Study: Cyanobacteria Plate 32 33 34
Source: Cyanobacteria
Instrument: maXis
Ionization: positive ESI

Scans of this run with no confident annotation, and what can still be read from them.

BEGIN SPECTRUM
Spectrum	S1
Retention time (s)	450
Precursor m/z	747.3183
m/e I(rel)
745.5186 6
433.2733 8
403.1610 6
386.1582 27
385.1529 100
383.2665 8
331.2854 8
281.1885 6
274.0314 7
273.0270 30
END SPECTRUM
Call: Composition C40H54NaO8P2+; not identified further. A better scan would help confirm this.
Peak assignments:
383.2665 C20H41NaO3P+
331.2854 C19H39O4+

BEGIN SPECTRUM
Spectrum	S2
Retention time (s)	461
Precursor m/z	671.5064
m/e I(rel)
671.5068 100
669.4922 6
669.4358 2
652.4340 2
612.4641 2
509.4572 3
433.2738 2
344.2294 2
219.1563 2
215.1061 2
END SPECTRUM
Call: Composition C36H72NaO9+; not identified further. This ion alone may not settle the call.

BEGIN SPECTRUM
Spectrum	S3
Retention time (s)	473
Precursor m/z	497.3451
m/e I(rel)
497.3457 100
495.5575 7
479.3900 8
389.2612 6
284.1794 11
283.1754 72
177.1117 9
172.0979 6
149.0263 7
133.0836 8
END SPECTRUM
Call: Ion C26H50NaO7+, likely [M+Na]+ of C26H50O7; structure open. This ion alone may not settle the call.
Peak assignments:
497.3457 precursor
283.1754 C12H27O7+

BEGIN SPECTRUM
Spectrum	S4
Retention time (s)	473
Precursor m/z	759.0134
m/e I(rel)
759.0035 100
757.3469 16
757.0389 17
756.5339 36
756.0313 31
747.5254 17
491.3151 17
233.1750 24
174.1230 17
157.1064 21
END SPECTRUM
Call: Fragments with one fitting formula: 174.1230 C7H16N3O2+.

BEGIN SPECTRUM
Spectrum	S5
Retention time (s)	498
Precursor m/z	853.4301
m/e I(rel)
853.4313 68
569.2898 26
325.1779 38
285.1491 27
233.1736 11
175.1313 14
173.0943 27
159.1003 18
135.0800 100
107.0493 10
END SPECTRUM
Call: Best ion formula, uncertain: C54H61O9+.
Peak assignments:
853.4313 precursor
569.2898 C36H41O6+
325.1779 C21H25O3+
285.1491 C18H21O3+
233.1736 C12H25O4+
135.0800 C9H11O+
107.0493 C7H7O+
Ranked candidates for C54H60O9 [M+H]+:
CC1(C)c2ccc(cc2)OCC(O)COc2ccc(cc2)C(C)(C)c2ccc(cc2)OCC(O)COc2ccc(cc2)C(C)(C)c2ccc(cc2)OCC(O)COc2ccc1cc2, p=0.21
C=C(C)c1ccc(OCC(O)COc2ccc(C(C)(C)c3ccc(OCC(O)COc4ccc(C(C)(C)c5ccc(OCC(O)COc6ccccc6)cc5)cc4)cc3)cc2)cc1 (in silico), p=0.05
CC(C)(c1ccc(O)cc1)c1ccc(OCC(O)COc2ccc(C(C)(C)c3ccc(OCC(O)COc4ccc(C(C)(C)c5ccc(OCC6CO6)cc5)cc4)cc3)cc2)cc1 (in silico), p=0.04
not listed, p=0.70

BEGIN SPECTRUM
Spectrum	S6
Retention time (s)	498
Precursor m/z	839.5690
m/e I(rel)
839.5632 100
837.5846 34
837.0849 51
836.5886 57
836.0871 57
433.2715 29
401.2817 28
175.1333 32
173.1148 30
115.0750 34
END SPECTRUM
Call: No confident match or formula.

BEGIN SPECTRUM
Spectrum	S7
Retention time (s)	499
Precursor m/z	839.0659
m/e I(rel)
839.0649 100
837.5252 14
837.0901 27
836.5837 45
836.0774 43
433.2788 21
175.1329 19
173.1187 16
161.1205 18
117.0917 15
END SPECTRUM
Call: Fragments with one fitting formula: 117.0917 C6H13O2+.

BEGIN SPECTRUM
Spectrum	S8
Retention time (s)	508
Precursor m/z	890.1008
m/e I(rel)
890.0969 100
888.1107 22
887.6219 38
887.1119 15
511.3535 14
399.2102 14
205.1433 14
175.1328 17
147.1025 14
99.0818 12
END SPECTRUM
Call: Best ion formula, uncertain: C25H40KN7O18P3S+.

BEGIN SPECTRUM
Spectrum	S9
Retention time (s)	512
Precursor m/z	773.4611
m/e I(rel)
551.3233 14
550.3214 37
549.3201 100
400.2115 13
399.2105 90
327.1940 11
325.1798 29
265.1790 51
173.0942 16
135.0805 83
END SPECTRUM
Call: No confident match or formula.

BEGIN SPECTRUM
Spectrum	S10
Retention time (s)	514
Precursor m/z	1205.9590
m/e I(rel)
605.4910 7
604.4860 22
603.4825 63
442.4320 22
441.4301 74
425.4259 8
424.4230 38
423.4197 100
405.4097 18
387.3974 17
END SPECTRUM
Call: Ion C68H133O16+, likely [2M+H]+ of C34H66O8; structure open. Likely class: Fatty Acyls. This ion alone may not settle the call.
Peak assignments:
441.4301 C28H57O3+
423.4197 C28H55O2+
405.4097 C28H53O+
387.3974 C28H51+

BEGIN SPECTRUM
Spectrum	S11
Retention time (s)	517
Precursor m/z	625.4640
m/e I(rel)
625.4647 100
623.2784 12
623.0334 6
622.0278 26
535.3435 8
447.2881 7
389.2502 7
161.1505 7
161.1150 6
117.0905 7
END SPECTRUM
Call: Composition C34H66NaO8+; not identified further. This ion alone may not settle the call.

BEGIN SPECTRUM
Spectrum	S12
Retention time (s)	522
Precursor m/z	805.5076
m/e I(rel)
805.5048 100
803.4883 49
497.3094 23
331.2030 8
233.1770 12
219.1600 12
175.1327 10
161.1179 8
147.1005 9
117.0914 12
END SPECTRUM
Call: Fragments with one fitting formula: 117.0914 C6H13O2+.

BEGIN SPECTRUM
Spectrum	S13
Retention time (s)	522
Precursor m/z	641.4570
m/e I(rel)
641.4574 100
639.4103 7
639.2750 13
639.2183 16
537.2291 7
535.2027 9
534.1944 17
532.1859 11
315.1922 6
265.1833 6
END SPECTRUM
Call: No confident match or formula.

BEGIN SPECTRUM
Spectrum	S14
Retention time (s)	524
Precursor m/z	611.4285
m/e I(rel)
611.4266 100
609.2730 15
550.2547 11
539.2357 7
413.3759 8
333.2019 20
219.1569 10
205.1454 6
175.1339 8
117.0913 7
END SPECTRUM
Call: Best ion formula, uncertain: C36H60NaO6+. This ion alone may not settle the call.

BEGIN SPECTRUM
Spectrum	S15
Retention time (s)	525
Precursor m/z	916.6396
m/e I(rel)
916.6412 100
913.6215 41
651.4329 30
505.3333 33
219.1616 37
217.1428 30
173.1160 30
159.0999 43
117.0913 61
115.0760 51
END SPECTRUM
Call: Fragments with one fitting formula: 117.0913 C6H13O2+, 115.0760 C6H11O2+.
